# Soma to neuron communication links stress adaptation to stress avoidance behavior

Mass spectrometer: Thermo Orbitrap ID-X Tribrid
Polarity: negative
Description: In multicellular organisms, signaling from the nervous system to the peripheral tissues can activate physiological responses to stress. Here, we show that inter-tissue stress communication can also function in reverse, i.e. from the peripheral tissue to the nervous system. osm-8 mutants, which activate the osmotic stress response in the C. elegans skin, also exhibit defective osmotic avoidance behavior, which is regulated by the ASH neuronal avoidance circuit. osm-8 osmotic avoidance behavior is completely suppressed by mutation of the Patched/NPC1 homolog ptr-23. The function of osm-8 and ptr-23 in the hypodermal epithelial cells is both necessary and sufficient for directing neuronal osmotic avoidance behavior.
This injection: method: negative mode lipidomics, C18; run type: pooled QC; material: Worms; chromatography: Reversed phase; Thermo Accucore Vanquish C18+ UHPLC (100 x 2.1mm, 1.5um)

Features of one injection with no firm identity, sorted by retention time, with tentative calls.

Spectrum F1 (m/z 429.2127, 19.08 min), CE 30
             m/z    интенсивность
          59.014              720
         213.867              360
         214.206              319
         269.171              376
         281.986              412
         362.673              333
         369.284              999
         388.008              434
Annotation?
Ion formula probably C21H33O9-. A better scan would help confirm this. Some main peaks are unassigned, so the spectrum may be mixed. The spectrum may be mixed.

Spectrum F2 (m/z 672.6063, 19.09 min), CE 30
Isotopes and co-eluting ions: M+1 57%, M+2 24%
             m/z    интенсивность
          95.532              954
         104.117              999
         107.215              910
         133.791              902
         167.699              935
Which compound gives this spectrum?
The ion is C41H83ClNO3-. This ion alone may not settle the call. Some main peaks are unassigned, so the spectrum may be mixed.

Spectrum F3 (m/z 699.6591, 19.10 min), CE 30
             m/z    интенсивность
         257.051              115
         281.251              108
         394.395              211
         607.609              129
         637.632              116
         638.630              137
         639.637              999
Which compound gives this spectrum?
Reads as inorganic or metal-containing ion. Estimated probability 0.80. The spectrum may be mixed.

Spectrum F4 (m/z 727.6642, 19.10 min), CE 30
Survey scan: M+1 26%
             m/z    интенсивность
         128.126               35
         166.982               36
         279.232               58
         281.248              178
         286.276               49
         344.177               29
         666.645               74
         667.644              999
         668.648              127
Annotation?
Ion formula probably C44H88NO6-. The selected precursor is its M+1 isotope peak.

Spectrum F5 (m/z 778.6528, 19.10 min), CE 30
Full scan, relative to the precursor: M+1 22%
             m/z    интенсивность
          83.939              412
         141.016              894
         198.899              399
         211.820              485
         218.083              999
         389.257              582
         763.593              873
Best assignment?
The ion is C45H89NNaO7-. This ion alone may not settle the call.

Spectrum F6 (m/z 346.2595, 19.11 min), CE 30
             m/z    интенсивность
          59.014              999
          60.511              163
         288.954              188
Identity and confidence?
The ion is C18H36NO5-. A better scan would help confirm this. Estimated probability 0.95.
Peak assignments: 59.014: C2H3O2-

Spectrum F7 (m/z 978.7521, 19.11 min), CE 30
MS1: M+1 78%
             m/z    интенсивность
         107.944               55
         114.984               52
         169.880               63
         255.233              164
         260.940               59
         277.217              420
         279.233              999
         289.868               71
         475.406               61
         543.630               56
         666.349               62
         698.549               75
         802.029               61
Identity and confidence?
Ion formula probably C57H105NO9P-. Estimated probability 0.69.
Peak assignments: 255.233: C16H31O2-; 277.217: C18H29O2-; 279.233: C18H31O2-; 698.549: C40H77NO6P-

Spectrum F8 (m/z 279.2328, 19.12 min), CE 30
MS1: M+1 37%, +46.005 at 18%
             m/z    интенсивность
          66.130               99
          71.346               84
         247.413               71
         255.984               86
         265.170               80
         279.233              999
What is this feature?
Ion formula probably C18H31O2-. Possibly formed in the source.

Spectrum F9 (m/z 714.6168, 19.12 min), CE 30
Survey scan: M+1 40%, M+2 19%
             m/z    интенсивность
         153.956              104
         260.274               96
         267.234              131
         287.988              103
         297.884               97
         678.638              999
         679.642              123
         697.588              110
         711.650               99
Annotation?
The ion is C43H85ClNO4-. This ion alone may not settle the call.

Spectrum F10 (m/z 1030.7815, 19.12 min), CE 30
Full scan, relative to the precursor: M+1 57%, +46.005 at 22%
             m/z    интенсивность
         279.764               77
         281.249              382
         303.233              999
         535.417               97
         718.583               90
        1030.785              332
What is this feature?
Ion formula probably C61H109NO9P-. A better scan would help confirm this. Estimated probability 0.88.
Ranked candidates for C61H110NO9P [M-H]-: CCC=CCC=CCC=CCC=CCCCCCCC(=O)OC(COC(=O)CCCCC=CCCCCCCCCCCC)COP(=O)(O)OCCNC(=O)CCCCCCCCCCCCCCCCC: 0.04; CCC=CCC=CCC=CCC=CCCCCCCC(=O)OC(COC(=O)CCCCCCCCCC=CCCCCCC)COP(=O)(O)OCCNC(=O)CCCCCCCCCCCCCCCCC: 0.04; CCC=CCC=CCC=CCC=CCCCCCCC(=O)OC(COC(=O)CCCCCCCC=CCCCCCCCC)COP(=O)(O)OCCNC(=O)CCCCCCCCCCCCCCCCC: 0.04; CCC=CCC=CCC=CCC=CCCCCCCC(=O)OCC(COP(=O)(O)OCCNC(=O)CCCCCCCCC)OC(=O)CCCCCCCCCCCCCCCC=CCCCCCCCC: 0.03; CCC=CCC=CCC=CCC=CCCCCCCC(=O)OCC(COP(=O)(O)OCCNC(=O)CCCCCCCCCCCCCCC)OC(=O)CCCCCCCCCC=CCCCCCCCC: 0.03; none of these: 0.82
Peak assignments: 281.249: C18H33O2-; 303.233: C20H31O2-; 1030.785: C61H109NO9P- (precursor)

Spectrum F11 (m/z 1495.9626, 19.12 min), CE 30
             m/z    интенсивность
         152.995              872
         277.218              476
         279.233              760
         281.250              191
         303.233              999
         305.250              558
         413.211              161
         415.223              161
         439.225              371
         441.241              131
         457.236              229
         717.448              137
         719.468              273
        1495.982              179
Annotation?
Ion formula probably C85H141O17P2-. Estimated probability 0.63.
Peak assignments: 152.995: C3H6O5P-; 279.233: C18H31O2-; 303.233: C20H31O2-; 413.211: C21H34O6P-; 439.225: C23H36O6P-; 441.241: C23H38O6P-; 457.236: C23H38O7P-; 1495.982: C85H141O17P2- (precursor)

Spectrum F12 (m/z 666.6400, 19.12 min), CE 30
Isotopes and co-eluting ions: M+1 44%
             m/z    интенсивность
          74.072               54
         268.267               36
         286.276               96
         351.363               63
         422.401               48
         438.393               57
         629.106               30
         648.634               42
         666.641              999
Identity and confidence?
Tentatively the lipid Cer 42:0;O3 (C42H85NO4, [M-H]-).

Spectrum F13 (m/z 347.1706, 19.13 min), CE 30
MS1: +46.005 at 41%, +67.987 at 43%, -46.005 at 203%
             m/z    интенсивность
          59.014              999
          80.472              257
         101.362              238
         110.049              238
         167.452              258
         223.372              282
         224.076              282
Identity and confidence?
Ion formula probably C16H27O8-. Some main peaks are unassigned, so the spectrum may be mixed.

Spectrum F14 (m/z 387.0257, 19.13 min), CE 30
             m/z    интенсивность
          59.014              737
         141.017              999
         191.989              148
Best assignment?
Reads as salt cluster ion (C10H15O10Na4-). A better scan would help confirm this. Estimated probability 0.86. The spectrum may be mixed.

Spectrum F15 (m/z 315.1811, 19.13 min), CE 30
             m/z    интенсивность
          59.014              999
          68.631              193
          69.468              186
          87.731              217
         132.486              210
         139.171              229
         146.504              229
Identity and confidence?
The ion is C16H27O6-. A better scan would help confirm this. The spectrum may be mixed.

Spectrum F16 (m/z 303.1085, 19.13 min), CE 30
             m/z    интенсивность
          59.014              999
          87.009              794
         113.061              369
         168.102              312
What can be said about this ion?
Ion formula probably C13H19O8-. Estimated probability 0.72. The spectrum may be mixed.
Peak assignments: 59.014: C2H3O2-; 87.009: C3H3O3-; 113.061: C6H9O2-

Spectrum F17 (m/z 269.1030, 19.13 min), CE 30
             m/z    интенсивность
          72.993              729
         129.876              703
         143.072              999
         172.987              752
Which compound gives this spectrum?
Ion formula probably C13H17O6-. Estimated probability 0.67. The spectrum may be mixed.
Peak assignments: 72.993: C2HO3-; 143.072: C7H11O3-

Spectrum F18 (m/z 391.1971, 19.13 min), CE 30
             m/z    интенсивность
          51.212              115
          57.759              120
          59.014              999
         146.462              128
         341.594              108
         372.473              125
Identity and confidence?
The ion is C18H31O9-. A better scan would help confirm this. Estimated probability 0.96. The spectrum may be mixed.
Peak assignments: 59.014: C2H3O2-

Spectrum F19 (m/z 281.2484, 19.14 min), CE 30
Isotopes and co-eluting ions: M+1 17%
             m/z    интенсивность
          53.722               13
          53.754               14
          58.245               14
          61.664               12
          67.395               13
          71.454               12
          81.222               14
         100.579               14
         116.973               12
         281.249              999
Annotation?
Ion formula probably C18H33O2-. A better scan would help confirm this.

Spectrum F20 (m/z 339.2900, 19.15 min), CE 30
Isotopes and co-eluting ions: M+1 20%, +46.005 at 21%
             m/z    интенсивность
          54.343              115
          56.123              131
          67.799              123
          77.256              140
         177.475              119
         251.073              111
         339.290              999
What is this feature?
Ion formula probably C21H39O3-. A better scan would help confirm this.

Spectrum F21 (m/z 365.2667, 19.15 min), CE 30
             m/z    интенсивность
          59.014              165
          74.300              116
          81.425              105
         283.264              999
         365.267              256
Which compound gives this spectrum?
Ion formula probably C20H38NaO4-. This ion alone may not settle the call. Estimated probability 0.75.
Peak assignments: 59.014: C2H3O2-; 283.264: C18H35O2- loss of C2H3NaO2; 365.267: C20H38NaO4- (precursor)

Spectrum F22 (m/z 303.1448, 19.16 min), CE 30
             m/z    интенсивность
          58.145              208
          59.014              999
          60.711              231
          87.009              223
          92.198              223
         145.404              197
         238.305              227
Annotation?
The ion is C14H23O7-. Estimated probability 0.98. The spectrum may be mixed.
Peak assignments: 59.014: C2H3O2-; 87.009: C3H3O3-

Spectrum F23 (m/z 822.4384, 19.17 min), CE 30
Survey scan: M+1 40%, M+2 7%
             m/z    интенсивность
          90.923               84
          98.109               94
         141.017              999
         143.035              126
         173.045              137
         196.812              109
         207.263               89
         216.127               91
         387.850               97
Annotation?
Unknown.

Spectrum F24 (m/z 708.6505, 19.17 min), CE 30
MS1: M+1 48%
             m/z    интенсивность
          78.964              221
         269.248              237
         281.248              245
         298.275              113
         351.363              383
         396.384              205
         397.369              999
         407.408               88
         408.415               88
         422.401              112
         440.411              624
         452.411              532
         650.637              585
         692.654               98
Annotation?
C44H86NO5-; most likely C44H87NO5 as [M-H]-. No structure assigned. Estimated probability 0.97.
Peak assignments: 269.248: C17H33O2-; 281.248: C18H33O2-; 298.275: C18H36NO2-; 351.363: C24H47O-; 396.384: C25H50NO2-; 397.369: C25H49O3-; 422.401: C27H52NO2-; 440.411: C27H54NO3-; 452.411: C28H54NO3-

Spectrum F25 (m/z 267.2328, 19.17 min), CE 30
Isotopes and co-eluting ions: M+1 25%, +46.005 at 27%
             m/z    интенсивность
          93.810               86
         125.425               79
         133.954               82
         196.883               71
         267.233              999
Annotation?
The ion is C17H31O2-. Possibly formed in the source.

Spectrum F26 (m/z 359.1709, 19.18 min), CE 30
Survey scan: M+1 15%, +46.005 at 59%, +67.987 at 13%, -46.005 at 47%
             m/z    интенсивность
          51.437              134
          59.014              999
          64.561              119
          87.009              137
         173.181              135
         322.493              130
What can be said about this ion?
The ion is C17H27O8-. Estimated probability 0.94.
Peak assignments: 59.014: C2H3O2-; 87.009: C3H3O3-

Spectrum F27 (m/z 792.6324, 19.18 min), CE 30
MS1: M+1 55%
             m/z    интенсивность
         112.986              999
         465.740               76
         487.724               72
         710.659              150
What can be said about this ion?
Likely the lipid Cer 43:1;O3 (C43H85NO4, [M+CF3COO]-). This ion alone may not settle the call. Estimated probability 0.81.
Peak assignments: 112.986: C2F3O2-

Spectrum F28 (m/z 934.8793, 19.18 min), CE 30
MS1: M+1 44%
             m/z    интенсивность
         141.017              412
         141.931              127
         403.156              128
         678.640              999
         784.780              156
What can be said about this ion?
Ion formula probably C59H116NO6-. Estimated probability 0.89.
Peak assignments: 678.640: C43H84NO4-

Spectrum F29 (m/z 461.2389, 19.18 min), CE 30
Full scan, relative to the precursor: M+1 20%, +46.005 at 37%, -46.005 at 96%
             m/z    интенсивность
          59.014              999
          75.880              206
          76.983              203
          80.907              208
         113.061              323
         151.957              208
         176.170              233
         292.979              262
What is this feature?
Ion formula probably C22H37O10-. Estimated probability 0.78.
Peak assignments: 59.014: C2H3O2-; 113.061: C6H9O2-
